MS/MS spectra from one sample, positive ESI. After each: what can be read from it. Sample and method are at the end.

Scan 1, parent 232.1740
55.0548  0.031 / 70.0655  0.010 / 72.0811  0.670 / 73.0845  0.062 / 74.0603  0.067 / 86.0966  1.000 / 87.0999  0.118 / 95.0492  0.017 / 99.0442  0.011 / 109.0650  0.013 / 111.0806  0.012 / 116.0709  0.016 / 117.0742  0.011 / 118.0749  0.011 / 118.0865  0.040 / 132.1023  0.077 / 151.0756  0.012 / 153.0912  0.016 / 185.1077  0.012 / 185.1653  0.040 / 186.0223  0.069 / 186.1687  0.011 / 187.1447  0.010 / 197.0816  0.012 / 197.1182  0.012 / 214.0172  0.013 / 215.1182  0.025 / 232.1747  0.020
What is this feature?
[M+H]+ of C11H22N2O3; a weak lead is ValylIsoleucine, CCC(C)C(NC(=O)C(N)C(C)C)C(=O)O or something close to it. Likely class: Carboxylic acids and derivatives. What was isolated is the M+1 isotope of that ion. Confidence 0.51. Observed at 61 s.

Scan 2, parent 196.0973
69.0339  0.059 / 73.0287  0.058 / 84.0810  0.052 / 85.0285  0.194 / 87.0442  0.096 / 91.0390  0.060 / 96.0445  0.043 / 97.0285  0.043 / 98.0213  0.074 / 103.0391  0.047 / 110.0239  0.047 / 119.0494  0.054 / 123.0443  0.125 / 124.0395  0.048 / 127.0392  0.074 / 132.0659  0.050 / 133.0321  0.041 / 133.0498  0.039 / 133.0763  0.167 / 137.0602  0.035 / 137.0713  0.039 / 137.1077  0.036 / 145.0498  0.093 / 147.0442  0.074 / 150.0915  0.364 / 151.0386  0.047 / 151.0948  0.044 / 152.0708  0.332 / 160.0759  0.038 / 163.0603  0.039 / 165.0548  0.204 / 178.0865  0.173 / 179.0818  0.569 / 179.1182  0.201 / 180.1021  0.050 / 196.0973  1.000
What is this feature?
Precursor loses H2O to 178.0865, CH5N to 165.0548, CH2O2 to 150.0915. By mass alone: 152.0708 C8H10NO2+, 150.0915 C9H12NO+, 137.0713 C7H9N2O+, 137.0602 C8H9O2+, 133.0763 C8H9N2+, 127.0392 C6H7O3+, 124.0395 C6H6NO2+, 123.0443 C7H7O2+, 110.0239 C5H4NO2+, 103.0391 C4H7O3+, 97.0285 C5H5O2+, 96.0445 C5H6NO+, 91.0390 C3H7O3+, 87.0442 C4H7O2+, 85.0285 C4H5O2+, 84.0810 C5H10N+, 73.0287 C3H5O2+, 69.0339 C4H5O+. Observed at 20 s.

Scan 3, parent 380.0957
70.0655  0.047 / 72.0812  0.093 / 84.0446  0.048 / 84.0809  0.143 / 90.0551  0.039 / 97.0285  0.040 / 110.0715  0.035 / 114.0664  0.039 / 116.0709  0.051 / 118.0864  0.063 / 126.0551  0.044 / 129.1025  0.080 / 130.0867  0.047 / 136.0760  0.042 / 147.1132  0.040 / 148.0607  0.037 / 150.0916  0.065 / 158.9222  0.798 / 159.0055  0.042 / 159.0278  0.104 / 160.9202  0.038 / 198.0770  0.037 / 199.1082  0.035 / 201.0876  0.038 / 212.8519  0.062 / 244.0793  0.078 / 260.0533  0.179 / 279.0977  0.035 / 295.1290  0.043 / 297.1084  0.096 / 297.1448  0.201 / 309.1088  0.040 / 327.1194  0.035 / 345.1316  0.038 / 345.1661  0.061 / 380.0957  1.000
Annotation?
By mass alone: 150.0916 C9H12NO+, 147.1132 C6H15N2O2+, 136.0760 C8H10NO+, 130.0867 C6H12NO2+, 129.1025 C6H13N2O+, 126.0551 C6H8NO2+, 118.0864 C5H12NO2+, 116.0709 C5H10NO2+, 84.0809 C5H10N+, 84.0446 C4H6NO+, 72.0812 C4H10N+, 70.0655 C4H8N+. Commonly read as 84.0809 (lysine or pipecolate immonium), though other structures fit. Observed at 15 s.

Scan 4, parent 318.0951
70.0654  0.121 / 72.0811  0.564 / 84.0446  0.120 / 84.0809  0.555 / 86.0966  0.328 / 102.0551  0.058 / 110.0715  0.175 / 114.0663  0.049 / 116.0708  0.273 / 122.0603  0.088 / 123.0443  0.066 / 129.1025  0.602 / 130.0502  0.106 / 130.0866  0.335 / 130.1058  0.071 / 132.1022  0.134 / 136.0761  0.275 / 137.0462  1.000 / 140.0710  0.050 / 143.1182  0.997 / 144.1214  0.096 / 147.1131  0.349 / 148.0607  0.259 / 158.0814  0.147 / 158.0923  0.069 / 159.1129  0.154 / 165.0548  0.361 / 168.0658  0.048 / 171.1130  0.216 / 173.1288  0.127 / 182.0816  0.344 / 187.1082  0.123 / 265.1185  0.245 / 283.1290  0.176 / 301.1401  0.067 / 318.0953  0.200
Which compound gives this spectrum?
Best ion formula, uncertain: C11H21KNO7+. This ion alone may not settle the call. Observed at 20 s.

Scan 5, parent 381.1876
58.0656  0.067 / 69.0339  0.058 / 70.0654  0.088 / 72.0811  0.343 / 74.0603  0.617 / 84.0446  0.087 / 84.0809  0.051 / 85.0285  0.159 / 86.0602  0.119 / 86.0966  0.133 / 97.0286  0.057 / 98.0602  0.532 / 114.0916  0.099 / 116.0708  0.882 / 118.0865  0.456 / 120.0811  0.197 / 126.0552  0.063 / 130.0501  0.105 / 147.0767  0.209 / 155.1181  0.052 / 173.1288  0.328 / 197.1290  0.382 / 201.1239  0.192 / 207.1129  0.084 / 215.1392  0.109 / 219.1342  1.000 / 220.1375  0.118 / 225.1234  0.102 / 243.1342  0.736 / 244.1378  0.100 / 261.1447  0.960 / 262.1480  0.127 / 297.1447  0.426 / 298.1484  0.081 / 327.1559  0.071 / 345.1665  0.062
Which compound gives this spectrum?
Ion C15H29N2O9+, likely [M+H]+ of C15H28N2O9; structure open. Confidence 0.84. Observed at 37 s.
Annotated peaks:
- m/z 58.0656 C3H8N+
- m/z 69.0339 C4H5O+
- m/z 70.0654 C4H8N+
- m/z 72.0811 C4H10N+
- m/z 74.0603 C3H8NO+
- m/z 84.0446 C4H6NO+
- m/z 84.0809 C5H10N+
- m/z 85.0285 C4H5O2+
- m/z 86.0602 C4H8NO+
- m/z 86.0966 C5H12N+
- m/z 97.0286 C5H5O2+
- m/z 98.0602 C5H8NO+
- m/z 114.0916 C6H12NO+
- m/z 116.0708 C5H10NO2+
- m/z 118.0865 C5H12NO2+
- m/z 120.0811 C8H10N+
- m/z 126.0552 C6H8NO2+
- m/z 130.0501 C5H8NO3+
- m/z 147.0767 C5H11N2O3+
- m/z 155.1181 C8H15N2O+
- m/z 173.1288 C8H17N2O2+
- m/z 197.1290 C10H17N2O2+
- m/z 201.1239 C9H17N2O3+
- m/z 207.1129 C11H15N2O2+
- m/z 215.1392 C10H19N2O3+
- m/z 219.1342 C9H19N2O4+
- m/z 243.1342 C11H19N2O4+
- m/z 261.1447 C11H21N2O5+
- m/z 297.1447 C14H21N2O5+
- m/z 327.1559 C15H23N2O6+
- m/z 345.1665 C15H25N2O7+

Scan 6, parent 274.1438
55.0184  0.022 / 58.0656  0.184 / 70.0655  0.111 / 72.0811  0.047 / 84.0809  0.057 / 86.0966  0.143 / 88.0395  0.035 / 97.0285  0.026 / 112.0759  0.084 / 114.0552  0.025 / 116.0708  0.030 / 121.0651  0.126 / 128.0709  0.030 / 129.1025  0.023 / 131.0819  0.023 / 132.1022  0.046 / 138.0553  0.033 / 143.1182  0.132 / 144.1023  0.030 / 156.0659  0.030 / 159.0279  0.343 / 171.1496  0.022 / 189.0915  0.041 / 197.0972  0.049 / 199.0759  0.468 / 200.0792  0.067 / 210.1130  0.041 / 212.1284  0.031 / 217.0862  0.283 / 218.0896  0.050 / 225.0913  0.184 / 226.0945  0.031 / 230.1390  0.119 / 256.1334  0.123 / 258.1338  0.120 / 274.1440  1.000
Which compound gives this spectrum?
Tentatively O-Desmethyl Galanthamine, CN1CCC23C=CC(O)CC2Oc2c(O)ccc(c23)C1 (C16H19NO3, [M+H]+). Confidence 0.58. Observed at 25 s.
Annotated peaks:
- m/z 55.0184 C3H3O+
- m/z 58.0656 C3H8N+
- m/z 70.0655 C4H8N+
- m/z 72.0811 C4H10N+
- m/z 84.0809 C5H10N+
- m/z 86.0966 C5H12N+
- m/z 88.0395 C3H6NO2+
- m/z 97.0285 C5H5O2+
- m/z 112.0759 C6H10NO+
- m/z 114.0552 C5H8NO2+
- m/z 116.0708 C5H10NO2+
- m/z 121.0651 C8H9O+
- m/z 128.0709 C6H10NO2+
- m/z 132.1022 C6H14NO2+
- m/z 138.0553 C7H8NO2+
- m/z 144.1023 C7H14NO2+
- m/z 156.0659 C7H10NO3+
- m/z 189.0915 C12H13O2+
- m/z 197.0972 C14H13O+
- m/z 199.0759 C13H11O2+
- m/z 210.1130 C11H16NO3+
- m/z 217.0862 C13H13O3+
- m/z 225.0913 C15H13O2+
- m/z 256.1334 C16H18NO2+
- m/z 274.1440 precursor
Possible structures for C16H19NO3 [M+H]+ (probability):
- O-Desmethyl Galanthamine, CN1CCC23C=CC(O)CC2Oc2c(O)ccc(c23)C1 0.58
- CN1CC2=CC(O)CC3Oc4c(O)ccc(c4C23C)C1 0.06
- none of these 0.36

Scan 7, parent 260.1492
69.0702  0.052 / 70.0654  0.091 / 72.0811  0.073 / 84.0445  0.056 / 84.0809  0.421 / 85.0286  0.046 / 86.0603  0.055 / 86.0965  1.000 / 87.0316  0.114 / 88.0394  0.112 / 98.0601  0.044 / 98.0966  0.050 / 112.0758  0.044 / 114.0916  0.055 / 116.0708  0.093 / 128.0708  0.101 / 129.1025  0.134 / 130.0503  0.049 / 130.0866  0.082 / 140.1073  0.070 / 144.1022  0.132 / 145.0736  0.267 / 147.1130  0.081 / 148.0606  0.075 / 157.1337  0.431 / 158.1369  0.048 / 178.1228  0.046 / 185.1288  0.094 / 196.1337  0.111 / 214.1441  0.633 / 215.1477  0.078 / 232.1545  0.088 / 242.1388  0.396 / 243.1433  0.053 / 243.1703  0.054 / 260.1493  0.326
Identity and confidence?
Best ion formula, uncertain: C12H22NO5+. Confidence 0.74. Observed at 30 s.
Annotated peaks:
- m/z 69.0702 C5H9+
- m/z 70.0654 C4H8N+
- m/z 72.0811 C4H10N+
- m/z 84.0445 C4H6NO+
- m/z 84.0809 C5H10N+
- m/z 85.0286 C4H5O2+
- m/z 86.0603 C4H8NO+
- m/z 86.0965 C5H12N+
- m/z 88.0394 C3H6NO2+
- m/z 98.0601 C5H8NO+
- m/z 98.0966 C6H12N+
- m/z 112.0758 C6H10NO+
- m/z 114.0916 C6H12NO+
- m/z 116.0708 C5H10NO2+
- m/z 128.0708 C6H10NO2+
- m/z 130.0503 C5H8NO3+
- m/z 130.0866 C6H12NO2+
- m/z 140.1073 C8H14NO+
- m/z 144.1022 C7H14NO2+
- m/z 148.0606 C5H10NO4+
- m/z 178.1228 C11H16NO+
- m/z 196.1337 C11H18NO2+
- m/z 214.1441 C11H20NO3+
- m/z 232.1545 C11H22NO4+
- m/z 242.1388 C12H20NO4+
- m/z 260.1493 precursor

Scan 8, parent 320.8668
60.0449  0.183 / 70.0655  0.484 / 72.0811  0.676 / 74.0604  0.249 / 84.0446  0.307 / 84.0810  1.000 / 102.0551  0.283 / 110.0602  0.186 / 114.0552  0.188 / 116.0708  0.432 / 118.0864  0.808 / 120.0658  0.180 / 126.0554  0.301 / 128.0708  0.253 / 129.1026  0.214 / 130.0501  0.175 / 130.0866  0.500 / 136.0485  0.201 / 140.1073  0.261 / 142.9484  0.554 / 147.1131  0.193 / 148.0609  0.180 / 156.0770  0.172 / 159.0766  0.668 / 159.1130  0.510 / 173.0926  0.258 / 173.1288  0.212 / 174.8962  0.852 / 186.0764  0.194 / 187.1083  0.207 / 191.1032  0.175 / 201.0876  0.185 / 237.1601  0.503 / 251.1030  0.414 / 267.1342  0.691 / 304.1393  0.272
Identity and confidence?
By mass alone: 120.0658 C4H10NO3+, 118.0864 C5H12NO2+, 116.0708 C5H10NO2+, 114.0552 C5H8NO2+, 110.0602 C6H8NO+, 102.0551 C4H8NO2+, 84.0810 C5H10N+, 84.0446 C4H6NO+, 74.0604 C3H8NO+, 72.0811 C4H10N+, 70.0655 C4H8N+, 60.0449 C2H6NO+. Commonly read as 84.0810 (lysine or pipecolate immonium), 84.0446 (glutamate or glutamine fragment), 70.0655 (proline immonium), though other structures fit. Observed at 15 s.

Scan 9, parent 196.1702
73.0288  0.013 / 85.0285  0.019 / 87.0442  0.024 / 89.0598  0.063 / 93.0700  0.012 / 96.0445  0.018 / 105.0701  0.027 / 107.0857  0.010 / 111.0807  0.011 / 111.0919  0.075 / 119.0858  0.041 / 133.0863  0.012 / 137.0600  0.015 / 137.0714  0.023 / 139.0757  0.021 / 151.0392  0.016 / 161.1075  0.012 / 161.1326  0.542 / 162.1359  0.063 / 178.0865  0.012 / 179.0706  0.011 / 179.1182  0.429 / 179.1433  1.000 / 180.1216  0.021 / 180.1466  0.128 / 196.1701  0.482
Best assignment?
Precursor loses NH3 to 179.1433, H2O + NH3 to 161.1326. Observed at 39 s.

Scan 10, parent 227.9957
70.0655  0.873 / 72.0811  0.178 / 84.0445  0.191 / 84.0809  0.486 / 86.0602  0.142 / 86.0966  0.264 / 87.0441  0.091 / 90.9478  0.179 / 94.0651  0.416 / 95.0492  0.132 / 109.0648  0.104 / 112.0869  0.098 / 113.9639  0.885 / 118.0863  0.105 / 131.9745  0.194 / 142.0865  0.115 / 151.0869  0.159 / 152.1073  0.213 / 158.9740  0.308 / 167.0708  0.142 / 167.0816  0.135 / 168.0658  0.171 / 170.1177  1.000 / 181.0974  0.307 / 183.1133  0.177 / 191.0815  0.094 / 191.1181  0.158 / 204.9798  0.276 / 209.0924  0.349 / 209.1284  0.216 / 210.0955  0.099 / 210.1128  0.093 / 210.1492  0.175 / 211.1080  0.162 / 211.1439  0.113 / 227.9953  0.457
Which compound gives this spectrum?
No confident match or formula. Observed at 31 s.

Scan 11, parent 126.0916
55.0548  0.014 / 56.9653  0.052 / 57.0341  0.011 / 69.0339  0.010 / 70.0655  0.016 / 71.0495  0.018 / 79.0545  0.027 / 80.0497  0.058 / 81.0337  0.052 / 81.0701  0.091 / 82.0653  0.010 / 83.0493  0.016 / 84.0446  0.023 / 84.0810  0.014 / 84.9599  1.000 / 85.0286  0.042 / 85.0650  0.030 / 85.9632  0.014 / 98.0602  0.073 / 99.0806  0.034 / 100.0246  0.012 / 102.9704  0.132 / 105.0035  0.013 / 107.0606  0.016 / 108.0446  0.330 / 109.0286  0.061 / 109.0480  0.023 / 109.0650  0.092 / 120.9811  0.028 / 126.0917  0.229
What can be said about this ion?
Composition C7H12NO+; not identified further. May be an in-source fragment. Some main peaks are unassigned, so the spectrum may be mixed. Observed at 46 s.

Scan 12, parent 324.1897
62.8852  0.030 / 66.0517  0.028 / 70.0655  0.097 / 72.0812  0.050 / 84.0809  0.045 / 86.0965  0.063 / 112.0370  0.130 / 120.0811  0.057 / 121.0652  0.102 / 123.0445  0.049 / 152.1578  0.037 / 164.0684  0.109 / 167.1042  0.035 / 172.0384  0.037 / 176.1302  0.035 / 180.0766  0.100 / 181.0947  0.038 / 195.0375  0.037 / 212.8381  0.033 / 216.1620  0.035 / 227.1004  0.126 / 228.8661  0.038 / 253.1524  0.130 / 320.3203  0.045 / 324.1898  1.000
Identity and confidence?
Ion C14H27N3NaO4+, likely [M+Na]+ of C14H27N3O4; structure open. This ion alone may not settle the call. Confidence 0.90. Observed at 55 s.
Annotated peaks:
- m/z 70.0655 C4H8N+
- m/z 72.0812 C4H10N+
- m/z 84.0809 C5H10N+
- m/z 86.0965 C5H12N+
- m/z 112.0370 C3H7NNaO2+
- m/z 120.0811 C8H10N+
- m/z 121.0652 C8H9O+
- m/z 123.0445 C7H7O2+
- m/z 164.0684 C7H11NNaO2+
- m/z 167.1042 C8H16NaO2+
- m/z 176.1302 C11H16N2+•
- m/z 181.0947 C7H14N2NaO2+
- m/z 195.0375 C6H8N2NaO4+
- m/z 227.1004 C8H16N2NaO4+
- m/z 253.1524 C11H22N2NaO3+
- m/z 324.1898 precursor

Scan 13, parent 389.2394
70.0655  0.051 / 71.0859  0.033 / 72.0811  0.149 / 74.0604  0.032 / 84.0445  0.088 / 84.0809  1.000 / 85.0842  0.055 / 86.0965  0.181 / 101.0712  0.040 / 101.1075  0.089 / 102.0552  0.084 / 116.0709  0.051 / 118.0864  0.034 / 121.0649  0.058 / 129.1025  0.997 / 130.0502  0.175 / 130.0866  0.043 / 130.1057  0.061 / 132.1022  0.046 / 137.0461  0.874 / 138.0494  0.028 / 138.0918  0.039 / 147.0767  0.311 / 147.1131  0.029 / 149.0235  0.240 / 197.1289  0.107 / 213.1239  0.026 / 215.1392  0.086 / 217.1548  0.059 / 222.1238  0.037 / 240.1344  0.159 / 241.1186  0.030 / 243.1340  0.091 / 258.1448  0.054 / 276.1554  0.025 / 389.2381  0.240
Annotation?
Ion C17H33N4O6+, likely [M+H]+ of C17H32N4O6; structure open. Confidence 0.97. Observed at 27 s.
Annotated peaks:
- m/z 70.0655 C4H8N+
- m/z 72.0811 C4H10N+
- m/z 84.0445 C4H6NO+
- m/z 84.0809 C5H10N+
- m/z 86.0965 C5H12N+
- m/z 101.0712 C4H9N2O+
- m/z 101.1075 C5H13N2+
- m/z 102.0552 C4H8NO2+
- m/z 116.0709 C5H10NO2+
- m/z 121.0649 C8H9O+
- m/z 129.1025 C6H13N2O+
- m/z 130.0502 C5H8NO3+
- m/z 130.0866 C6H12NO2+
- m/z 132.1022 C6H14NO2+
- m/z 137.0461 C5H5N4O+
- m/z 147.0767 C5H11N2O3+
- m/z 149.0235 C8H5O3+
- m/z 197.1289 C10H17N2O2+
- m/z 215.1392 C10H19N2O3+
- m/z 217.1548 C10H21N2O3+
- m/z 240.1344 C11H18N3O3+
- m/z 243.1340 C11H19N2O4+
- m/z 258.1448 C11H20N3O4+
- m/z 389.2381 precursor
Possible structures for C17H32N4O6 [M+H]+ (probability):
- Lys-Glu-Ile, CCC(C)C(NC(=O)C(CCC(=O)O)NC(=O)C(N)CCCCN)C(=O)O 0.08
- Lys-Glu-Leu, CC(C)CC(NC(=O)C(CCC(=O)O)NC(=O)C(N)CCCCN)C(=O)O 0.08
- none of these 0.84

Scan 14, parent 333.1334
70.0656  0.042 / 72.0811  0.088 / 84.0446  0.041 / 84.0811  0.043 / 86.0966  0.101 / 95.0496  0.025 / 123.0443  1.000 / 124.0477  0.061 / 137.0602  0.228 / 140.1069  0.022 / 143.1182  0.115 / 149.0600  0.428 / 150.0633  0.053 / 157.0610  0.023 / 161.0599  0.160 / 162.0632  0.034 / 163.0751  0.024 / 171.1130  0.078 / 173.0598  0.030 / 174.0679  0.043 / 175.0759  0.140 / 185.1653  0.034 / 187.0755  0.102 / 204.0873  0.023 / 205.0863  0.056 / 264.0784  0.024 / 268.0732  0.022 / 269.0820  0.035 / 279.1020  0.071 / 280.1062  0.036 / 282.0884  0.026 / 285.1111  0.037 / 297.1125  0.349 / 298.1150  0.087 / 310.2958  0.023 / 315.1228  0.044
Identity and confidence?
Precursor loses 2 H2O to 297.1125, C6H10O4 to 187.0755. By mass alone: 171.1130 C8H15N2O2+, 143.1182 C7H15N2O+, 137.0602 C8H9O2+, 123.0443 C7H7O2+, 86.0966 C5H12N+, 72.0811 C4H10N+. Observed at 60 s.

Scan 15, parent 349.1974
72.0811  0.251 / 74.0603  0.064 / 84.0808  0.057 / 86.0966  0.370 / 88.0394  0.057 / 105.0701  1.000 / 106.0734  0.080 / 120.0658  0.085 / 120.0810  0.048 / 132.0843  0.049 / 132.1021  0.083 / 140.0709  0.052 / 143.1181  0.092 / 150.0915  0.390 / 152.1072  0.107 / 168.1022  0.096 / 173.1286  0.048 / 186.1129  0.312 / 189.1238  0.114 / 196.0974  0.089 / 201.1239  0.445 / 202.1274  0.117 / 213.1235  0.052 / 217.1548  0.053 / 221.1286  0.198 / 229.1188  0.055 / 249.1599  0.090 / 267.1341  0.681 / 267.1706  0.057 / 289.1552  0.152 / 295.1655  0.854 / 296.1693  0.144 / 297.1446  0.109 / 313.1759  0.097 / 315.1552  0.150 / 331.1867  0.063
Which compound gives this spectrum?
Ion C15H29N2O7+, likely [M+H]+ of C15H28N2O7; structure open. This scan alone may not settle the call. Confidence 0.86. Observed at 37 s.
Annotated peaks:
- m/z 72.0811 C4H10N+
- m/z 74.0603 C3H8NO+
- m/z 84.0808 C5H10N+
- m/z 86.0966 C5H12N+
- m/z 88.0394 C3H6NO2+
- m/z 105.0701 C8H9+
- m/z 120.0658 C4H10NO3+
- m/z 120.0810 C8H10N+
- m/z 132.1021 C6H14NO2+
- m/z 140.0709 C7H10NO2+
- m/z 143.1181 C7H15N2O+
- m/z 150.0915 C9H12NO+
- m/z 152.1072 C9H14NO+
- m/z 168.1022 C9H14NO2+
- m/z 173.1286 C8H17N2O2+
- m/z 186.1129 C9H16NO3+
- m/z 189.1238 C8H17N2O3+
- m/z 201.1239 C9H17N2O3+
- m/z 213.1235 C10H17N2O3+
- m/z 217.1548 C10H21N2O3+
- m/z 221.1286 C12H17N2O2+
- m/z 229.1188 C10H17N2O4+
- m/z 249.1599 C14H21N2O2+
- m/z 267.1341 C13H19N2O4+
- m/z 267.1706 C14H23N2O3+
- m/z 295.1655 C15H23N2O4+
- m/z 297.1446 C14H21N2O5+
- m/z 313.1759 C15H25N2O5+
- m/z 315.1552 C14H23N2O6+
- m/z 331.1867 C15H27N2O6+

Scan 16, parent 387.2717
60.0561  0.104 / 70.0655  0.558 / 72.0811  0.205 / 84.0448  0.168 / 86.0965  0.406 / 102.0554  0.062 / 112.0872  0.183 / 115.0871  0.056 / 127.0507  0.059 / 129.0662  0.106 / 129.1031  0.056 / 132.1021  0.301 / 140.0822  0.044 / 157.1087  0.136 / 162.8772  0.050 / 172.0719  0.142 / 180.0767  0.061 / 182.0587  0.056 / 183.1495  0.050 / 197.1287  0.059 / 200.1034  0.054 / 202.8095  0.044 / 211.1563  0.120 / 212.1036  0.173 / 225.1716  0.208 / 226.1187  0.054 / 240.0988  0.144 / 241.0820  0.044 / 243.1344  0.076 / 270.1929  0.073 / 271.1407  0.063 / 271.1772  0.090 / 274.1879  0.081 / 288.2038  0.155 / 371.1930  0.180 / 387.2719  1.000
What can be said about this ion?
Best ion formula, uncertain: C17H35N6O4+. Confidence 0.56. Observed at 58 s.
Annotated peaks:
- m/z 70.0655 C4H8N+
- m/z 72.0811 C4H10N+
- m/z 84.0448 C4H6NO+
- m/z 86.0965 C5H12N+
- m/z 102.0554 C4H8NO2+
- m/z 112.0872 C5H10N3+
- m/z 115.0871 C5H11N2O+
- m/z 127.0507 C5H7N2O2+
- m/z 129.0662 C5H9N2O2+
- m/z 129.1031 C6H13N2O+
- m/z 132.1021 C6H14NO2+
- m/z 140.0822 C6H10N3O+
- m/z 157.1087 C6H13N4O+
- m/z 172.0719 C6H10N3O3+
- m/z 180.0767 C8H10N3O2+
- m/z 183.1495 C10H19N2O+
- m/z 197.1287 C10H17N2O2+
- m/z 200.1034 C8H14N3O3+
- m/z 211.1563 C10H19N4O+
- m/z 212.1036 C9H14N3O3+
- m/z 225.1716 C11H21N4O+
- m/z 226.1187 C10H16N3O3+
- m/z 243.1344 C11H19N2O4+
- m/z 270.1929 C12H24N5O2+
- m/z 271.1407 C11H19N4O4+
- m/z 271.1772 C12H23N4O3+
- m/z 274.1879 C11H24N5O3+
- m/z 288.2038 C12H26N5O3+
- m/z 387.2719 precursor
Possible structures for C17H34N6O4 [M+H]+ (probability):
- Ile-Arg-Val, CCC(C)C(N)C(=O)NC(CCCN=C(N)N)C(=O)NC(C(=O)O)C(C)C 0.15
- Val-Arg-Ile, CCC(C)C(NC(=O)C(CCCN=C(N)N)NC(=O)C(N)C(C)C)C(=O)O 0.07
- Arg-Ile-Val, CCC(C)C(NC(=O)C(N)CCCN=C(N)N)C(=O)NC(C(=O)O)C(C)C 0.06
- Leu-Arg-Val, CC(C)CC(N)C(=O)NC(CCCN=C(N)N)C(=O)NC(C(=O)O)C(C)C 0.05
- Arg-Leu-Val, CC(C)CC(NC(=O)C(N)CCCN=C(N)N)C(=O)NC(C(=O)O)C(C)C 0.04
- none of these 0.63

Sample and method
Sample origin: Homo sapiens
Acquired on: Q Exactive
Study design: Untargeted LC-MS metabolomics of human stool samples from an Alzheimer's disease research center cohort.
Material: stool
Data set: U19 Stanford ADRC Samples
Repository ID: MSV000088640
